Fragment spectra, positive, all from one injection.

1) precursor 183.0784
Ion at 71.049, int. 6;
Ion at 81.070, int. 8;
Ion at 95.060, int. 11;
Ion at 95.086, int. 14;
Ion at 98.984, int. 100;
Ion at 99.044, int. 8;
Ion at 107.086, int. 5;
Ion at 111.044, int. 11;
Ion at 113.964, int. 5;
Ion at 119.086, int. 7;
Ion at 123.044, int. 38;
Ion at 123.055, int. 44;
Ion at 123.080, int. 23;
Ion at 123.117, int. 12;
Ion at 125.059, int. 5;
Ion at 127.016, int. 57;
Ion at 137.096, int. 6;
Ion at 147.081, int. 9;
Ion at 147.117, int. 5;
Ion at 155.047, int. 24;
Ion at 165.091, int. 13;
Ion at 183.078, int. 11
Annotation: Tentatively Triethyl phosphate, CCOP(=O)(OCC)OCC (C6H15O4P, [M+H]+). The spectrum may be mixed. Retention time: 1.0 min. CE 30.
Peak assignments: 71.049 C4H7O+; 81.070 C6H9+; 98.984 H4O4P+; 127.016 C2H8O4P+; 155.047 C4H12O4P+; 183.078 C6H16O4P+ (precursor)
Possible structures for C6H15O4P [M+H]+ (probability): Triethyl phosphate, CCOP(=O)(OCC)OCC 0.65; other 0.35

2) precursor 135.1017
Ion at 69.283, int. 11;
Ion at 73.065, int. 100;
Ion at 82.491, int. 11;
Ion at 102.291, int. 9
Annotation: C6H15O3+; most likely C6H14O3 as [M+H]+. No structure assigned. A better scan would help confirm this. Retention time: 1.1 min. CE 30.
Peak assignments: 73.065 C4H9O+
Possible structures for C6H14O3 [M+H]+ (probability): 2-(2-Ethoxyethoxy)ethanol, CCOCCOCCO 0.31; other 0.69

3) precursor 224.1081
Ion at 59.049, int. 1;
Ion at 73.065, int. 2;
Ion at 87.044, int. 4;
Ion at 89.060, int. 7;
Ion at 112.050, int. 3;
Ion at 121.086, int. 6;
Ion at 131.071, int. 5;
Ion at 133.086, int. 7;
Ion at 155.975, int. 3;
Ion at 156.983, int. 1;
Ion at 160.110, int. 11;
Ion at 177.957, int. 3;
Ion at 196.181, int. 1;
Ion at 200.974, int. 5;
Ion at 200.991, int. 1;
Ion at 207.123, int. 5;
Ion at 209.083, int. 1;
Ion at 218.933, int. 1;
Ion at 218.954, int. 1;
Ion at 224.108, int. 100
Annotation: Tentatively 9-methanesulfinylnonanenitrile, C[S+]([O-])CCCCCCCCC#N (C10H19NOS, [M+Na]+). Retention time: 1.1 min. CE 30.
Peak assignments: 59.049 C3H7O+; 73.065 C4H9O+; 160.110 C9H15NNa+; 224.108 C10H19NNaOS+ (precursor)
Possible structures for C10H19NOS [M+Na]+ (probability): 9-methanesulfinylnonanenitrile, C[S+]([O-])CCCCCCCCC#N 0.64; other 0.36

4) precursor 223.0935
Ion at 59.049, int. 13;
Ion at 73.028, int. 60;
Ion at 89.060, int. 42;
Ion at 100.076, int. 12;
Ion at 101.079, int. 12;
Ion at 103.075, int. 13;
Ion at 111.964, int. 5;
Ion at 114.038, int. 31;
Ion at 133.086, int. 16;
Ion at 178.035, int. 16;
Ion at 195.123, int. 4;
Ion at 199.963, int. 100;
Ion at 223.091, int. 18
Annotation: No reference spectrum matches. No confident formula. Mass differences fit C2H7N to 178.035. Fragments with one fitting formula: 133.086 C6H13O3+, 103.075 C5H11O2+, 89.060 C4H9O2+, 73.028 C3H5O2+, 59.049 C3H7O+. Often a marker: 133.086 (polyethylene glycol unit), 89.060 (polyethylene glycol unit); isomers are possible. Retention time: 1.1 min. CE 30.

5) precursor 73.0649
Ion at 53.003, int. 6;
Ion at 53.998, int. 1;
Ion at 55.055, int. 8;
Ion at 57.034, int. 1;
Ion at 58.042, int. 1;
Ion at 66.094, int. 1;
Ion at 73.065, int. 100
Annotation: C4H9O+; most likely C4H8O as [M+H]+. No structure assigned. Class: Organooxygen compounds. Retention time: 1.0 min. CE 30.
Peak assignments: 55.055 C4H7+; 57.034 C3H5O+; 73.065 C4H9O+ (precursor)
Possible structures for C4H8O [M+H]+ (probability): Butanone, CCC(C)=O 0.33; 2-methylpropanal, CC(C)C=O 0.18; other 0.49

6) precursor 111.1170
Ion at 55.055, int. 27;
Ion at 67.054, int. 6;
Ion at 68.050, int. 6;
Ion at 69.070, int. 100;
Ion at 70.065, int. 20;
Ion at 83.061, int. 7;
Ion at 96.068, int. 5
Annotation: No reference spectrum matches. No confident formula. Mass differences fit C3H6 to 69.070, C4H8 to 55.055. Fragments with one fitting formula: 69.070 C5H9+, 67.054 C5H7+, 55.055 C4H7+. Retention time: 1.1 min. CE 30.

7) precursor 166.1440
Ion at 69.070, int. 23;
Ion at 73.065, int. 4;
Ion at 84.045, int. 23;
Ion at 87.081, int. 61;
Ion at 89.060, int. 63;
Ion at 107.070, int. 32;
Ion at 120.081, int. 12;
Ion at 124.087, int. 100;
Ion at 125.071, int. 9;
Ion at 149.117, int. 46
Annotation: The ion is C7H20NO3+. Retention time: 1.0 min. CE 30.
Peak assignments: 69.070 C5H9+; 73.065 C4H9O+; 87.081 C5H11O+; 89.060 C4H9O2+; 107.070 C4H11O3+; 149.117 C7H17O3+

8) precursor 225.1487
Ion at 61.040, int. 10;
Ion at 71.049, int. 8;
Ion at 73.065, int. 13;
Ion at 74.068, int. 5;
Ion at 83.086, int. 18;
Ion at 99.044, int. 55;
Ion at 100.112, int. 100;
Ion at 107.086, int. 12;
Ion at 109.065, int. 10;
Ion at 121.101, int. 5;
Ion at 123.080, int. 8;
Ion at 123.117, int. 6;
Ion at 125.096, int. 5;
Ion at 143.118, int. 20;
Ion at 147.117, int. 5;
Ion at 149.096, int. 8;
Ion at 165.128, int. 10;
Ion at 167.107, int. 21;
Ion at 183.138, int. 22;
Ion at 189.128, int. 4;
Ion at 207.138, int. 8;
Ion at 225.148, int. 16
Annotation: C13H21O3+; most likely C13H20O3 as [M+H]+. No structure assigned. The spectrum may be mixed. Retention time: 1.0 min. CE 30.
Peak assignments: 71.049 C4H7O+; 73.065 C4H9O+; 83.086 C6H11+; 99.044 C5H7O2+; 107.086 C8H11+; 109.065 C7H9O+; 121.101 C9H13+; 123.080 C8H11O+; 123.117 C9H15+; 125.096 C8H13O+; 147.117 C11H15+; 149.096 C10H13O+; 165.128 C11H17O+; 167.107 C10H15O2+; 183.138 C11H19O2+; 189.128 C13H17O+; 207.138 C13H19O2+; 225.148 C13H21O3+ (precursor)

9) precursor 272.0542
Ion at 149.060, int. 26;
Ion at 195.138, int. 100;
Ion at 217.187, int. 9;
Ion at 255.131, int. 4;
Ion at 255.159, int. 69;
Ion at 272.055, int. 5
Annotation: The ion is C10H19KNOS2+. This ion alone may not settle the call. Some main peaks are unassigned, so the spectrum may be mixed. Retention time: 1.0 min. CE 30.

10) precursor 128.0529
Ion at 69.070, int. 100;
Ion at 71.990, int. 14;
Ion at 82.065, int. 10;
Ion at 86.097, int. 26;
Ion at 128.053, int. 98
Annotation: Tentatively 4-Pentenyl isothiocyanate, C=CCCCN=C=S (C6H9NS, [M+H]+). Class: Isothiocyanates. Retention time: 1.1 min. CE 30.
Peak assignments: 69.070 C5H9+; 71.990 C2H2NS+; 82.065 C5H8N+; 128.053 C6H10NS+ (precursor)
Possible structures for C6H9NS [M+H]+ (probability): 4-Pentenyl isothiocyanate, C=CCCCN=C=S 0.67; 4-isothiocyanato-2-methylbut-1-ene, C=C(C)CCN=C=S 0.11; C=CC(C)CN=C=S 0.03; other 0.19

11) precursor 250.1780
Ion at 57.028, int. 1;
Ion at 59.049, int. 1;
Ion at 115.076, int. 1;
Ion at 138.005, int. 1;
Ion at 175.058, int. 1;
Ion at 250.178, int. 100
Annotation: The ion is C13H25NNaO2+. This ion alone may not settle the call. Retention time: 1.0 min. CE 30.

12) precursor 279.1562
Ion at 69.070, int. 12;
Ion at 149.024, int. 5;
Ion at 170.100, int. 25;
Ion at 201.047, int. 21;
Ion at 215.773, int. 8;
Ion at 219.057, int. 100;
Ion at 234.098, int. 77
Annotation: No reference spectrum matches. No confident formula. Mass differences fit C2H7N to 234.098. Fragments with one fitting formula: 69.070 C5H9+. Retention time: 1.0 min. CE 30.

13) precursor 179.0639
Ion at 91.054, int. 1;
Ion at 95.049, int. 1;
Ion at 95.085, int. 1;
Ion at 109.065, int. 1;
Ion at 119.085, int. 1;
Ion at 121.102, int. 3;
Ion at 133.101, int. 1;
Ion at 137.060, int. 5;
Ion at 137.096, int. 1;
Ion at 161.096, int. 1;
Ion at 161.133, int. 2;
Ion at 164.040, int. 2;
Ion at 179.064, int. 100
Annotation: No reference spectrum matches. No confident formula. Fragments with one fitting formula: 119.085 C9H11+, 91.054 C7H7+. Retention time: 1.0 min. CE 30.

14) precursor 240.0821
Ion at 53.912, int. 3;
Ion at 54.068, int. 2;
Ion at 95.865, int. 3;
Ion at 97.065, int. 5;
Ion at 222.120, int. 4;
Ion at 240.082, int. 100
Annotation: The ion is C10H19KNOS+. This ion alone may not settle the call. Retention time: 1.1 min. CE 30.

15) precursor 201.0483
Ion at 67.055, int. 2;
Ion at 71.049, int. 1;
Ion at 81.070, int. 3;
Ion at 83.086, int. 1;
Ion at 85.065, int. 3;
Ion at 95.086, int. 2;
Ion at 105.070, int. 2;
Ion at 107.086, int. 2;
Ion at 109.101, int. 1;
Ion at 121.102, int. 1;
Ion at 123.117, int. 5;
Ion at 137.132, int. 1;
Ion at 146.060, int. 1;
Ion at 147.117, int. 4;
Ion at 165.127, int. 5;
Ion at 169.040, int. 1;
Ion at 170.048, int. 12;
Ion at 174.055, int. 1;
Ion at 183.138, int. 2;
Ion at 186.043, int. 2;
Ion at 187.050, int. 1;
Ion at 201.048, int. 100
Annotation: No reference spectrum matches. No confident formula. The spectrum may be mixed. Retention time: 1.0 min. CE 30.

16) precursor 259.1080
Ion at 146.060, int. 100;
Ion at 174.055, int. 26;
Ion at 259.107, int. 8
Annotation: Tentatively 4-(quinoline-2-carbonylamino)butanoic acid, O=C(O)CCCNC(=O)c1ccc2ccccc2n1 (C14H14N2O3, [M+H]+). Retention time: 1.1 min. CE 30.
Peak assignments: 146.060 C9H8NO+; 174.055 C10H8NO2+; 259.107 C14H15N2O3+ (precursor)
Possible structures for C14H14N2O3 [M+H]+ (probability): 4-(quinoline-2-carbonylamino)butanoic acid, O=C(O)CCCNC(=O)c1ccc2ccccc2n1 0.51; other 0.49

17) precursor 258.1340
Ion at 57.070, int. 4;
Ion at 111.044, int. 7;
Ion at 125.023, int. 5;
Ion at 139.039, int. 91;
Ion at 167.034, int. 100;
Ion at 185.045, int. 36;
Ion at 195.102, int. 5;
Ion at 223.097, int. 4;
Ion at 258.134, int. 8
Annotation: C12H20NO5+; most likely C12H16O5 as [M+NH4]+. No structure assigned. Retention time: 1.0 min. CE 30.
Peak assignments: 57.070 C4H9+; 111.044 C6H7O2+; 125.023 C6H5O3+; 139.039 C7H7O3+; 185.045 C8H9O5+; 195.102 C11H15O3+; 223.097 C12H15O4+; 258.134 C12H20NO5+ (precursor)

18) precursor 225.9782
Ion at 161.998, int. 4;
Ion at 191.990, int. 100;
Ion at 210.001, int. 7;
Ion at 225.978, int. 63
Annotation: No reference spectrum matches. Candidate ion formulas, none certain: C6H5NNaO5S+, score 0.16. Mass differences fit H2S to 191.990. Retention time: 1.0 min. CE 30.

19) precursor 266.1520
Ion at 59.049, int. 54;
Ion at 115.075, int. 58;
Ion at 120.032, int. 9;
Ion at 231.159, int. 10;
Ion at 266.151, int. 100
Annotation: Tentatively 13-aminotridec-8-enoic acid, NCCCCC=CCCCCCCC(=O)O or a related isomer (C13H25NO2, [M+K]+). This ion alone may not settle the call. Retention time: 1.0 min. CE 30.
Peak assignments: 59.049 C3H7O+; 115.075 C6H11O2+; 266.151 C13H25KNO2+ (precursor)

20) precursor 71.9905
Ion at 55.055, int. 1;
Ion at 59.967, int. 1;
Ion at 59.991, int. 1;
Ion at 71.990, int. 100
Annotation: The ion is C2H2NS+. Possibly formed in the source. Retention time: 1.1 min. CE 30.

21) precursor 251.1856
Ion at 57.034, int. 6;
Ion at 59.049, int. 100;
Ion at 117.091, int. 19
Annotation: Tentatively Tetrapropylene glycol, CC(O)COC(C)COC(C)COC(C)CO (C12H26O5, [M+H]+). Retention time: 1.1 min. CE 30.
Peak assignments: 57.034 C3H5O+; 59.049 C3H7O+; 117.091 C6H13O2+
Possible structures for C12H26O5 [M+H]+ (probability): Tetrapropylene glycol, CC(O)COC(C)COC(C)COC(C)CO 0.54; CC(O)COCC(C)OC(C)COCC(C)O 0.07; 1-[2-[2-(2-hydroxypropoxy)propoxy]propoxy]propan-2-ol, CC(O)COCC(C)OCC(C)OCC(C)O 0.06; 3-[3-[3-(3-hydroxypropoxy)propoxy]propoxy]propan-1-ol, OCCCOCCCOCCCOCCCO 0.04; other 0.29

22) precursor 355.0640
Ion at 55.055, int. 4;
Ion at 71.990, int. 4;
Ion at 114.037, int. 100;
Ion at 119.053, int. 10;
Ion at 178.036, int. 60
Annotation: The ion at 178.036 would be the monomer if this is a proton-bound dimer. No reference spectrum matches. Candidate ion formulas, none certain: C11H19N2O7S2+, score 0.13. Retention time: 1.1 min. CE 30.

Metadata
Sample origin: Arabidopsis thaliana
Mass spectrometer: Thermo Q Exactive HF hybrid Orbitrap
Method: HILIC amide, positive mode
Material: plant tissue
Data set: Arabidopsis Nit1 knockout metabolomics
Repository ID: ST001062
